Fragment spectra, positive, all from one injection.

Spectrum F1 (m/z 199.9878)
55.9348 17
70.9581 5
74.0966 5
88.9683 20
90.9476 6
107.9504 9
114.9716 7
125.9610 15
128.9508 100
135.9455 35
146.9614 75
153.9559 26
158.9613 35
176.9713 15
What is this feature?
Reads as inorganic or metal-containing ion. RT 212 s.

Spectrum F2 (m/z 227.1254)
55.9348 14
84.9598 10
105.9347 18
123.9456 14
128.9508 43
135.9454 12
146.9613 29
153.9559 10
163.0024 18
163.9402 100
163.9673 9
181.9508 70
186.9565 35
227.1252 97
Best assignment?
Reads as inorganic or metal-containing ion. RT 212 s.

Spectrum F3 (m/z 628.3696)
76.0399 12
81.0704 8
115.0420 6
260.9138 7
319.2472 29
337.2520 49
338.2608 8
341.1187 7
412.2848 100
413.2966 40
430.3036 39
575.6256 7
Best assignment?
The ion is C32H54NO11+. A better scan would help confirm this. RT 213 s.

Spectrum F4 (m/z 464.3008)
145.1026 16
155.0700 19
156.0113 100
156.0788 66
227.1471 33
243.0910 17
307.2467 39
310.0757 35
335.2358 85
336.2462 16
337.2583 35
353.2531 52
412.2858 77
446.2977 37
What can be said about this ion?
Ion C26H42NO6+, likely [M+H]+ of C26H41NO6; structure open. RT 213 s.

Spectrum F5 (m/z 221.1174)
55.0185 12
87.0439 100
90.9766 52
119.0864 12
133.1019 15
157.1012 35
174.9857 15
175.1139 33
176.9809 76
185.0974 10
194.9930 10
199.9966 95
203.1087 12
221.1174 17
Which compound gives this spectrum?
Tentative composition C13H17O3+. Another ion of the same compound would help confirm this. RT 214 s.

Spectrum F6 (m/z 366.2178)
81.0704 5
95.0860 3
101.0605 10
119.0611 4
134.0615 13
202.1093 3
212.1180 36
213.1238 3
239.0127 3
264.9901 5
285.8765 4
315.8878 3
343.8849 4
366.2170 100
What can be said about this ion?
The ion is C22H28N3O2+. A better scan would help confirm this. RT 215 s.
Peaks: 366.2170 precursor; 212.1180 C13H14N3+; 119.0611 C7H7N2+; 101.0605 C5H9O2+; 95.0860 C7H11+; 81.0704 C6H9+

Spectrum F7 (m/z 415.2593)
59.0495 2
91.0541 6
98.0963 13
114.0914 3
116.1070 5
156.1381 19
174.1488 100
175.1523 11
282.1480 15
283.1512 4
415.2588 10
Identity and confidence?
Ranked ion formulas (unconfirmed): C24H35N2O4+ (score 0.63, explains 85%). The first would be C24H34N2O4 as [M+H]+. Assuming C24H35N2O4+: fragment formulas: 282.1480 C18H20NO2+, 174.1488 C9H20NO2+, 156.1381 C9H18NO+, 116.1070 C6H14NO+, 98.0963 C6H12N+, 91.0541 C7H7+. RT 215 s.

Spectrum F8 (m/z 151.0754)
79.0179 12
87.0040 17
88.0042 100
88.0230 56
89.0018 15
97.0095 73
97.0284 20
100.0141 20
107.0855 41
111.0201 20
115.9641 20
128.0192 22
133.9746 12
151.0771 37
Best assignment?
The ion is C9H11O2+. A better scan would help confirm this. Much of the strong signal is not assigned to this ion. RT 216 s.

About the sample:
Species: Homo sapiens
Instrument: Q Exactive
Preparation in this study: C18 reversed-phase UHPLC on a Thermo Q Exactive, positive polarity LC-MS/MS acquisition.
Method: C18 RP-UHPLC, positive mode, Q Exactive
Material: blood plasma
Project: ONR HumanStudy
Keywords: Sleep
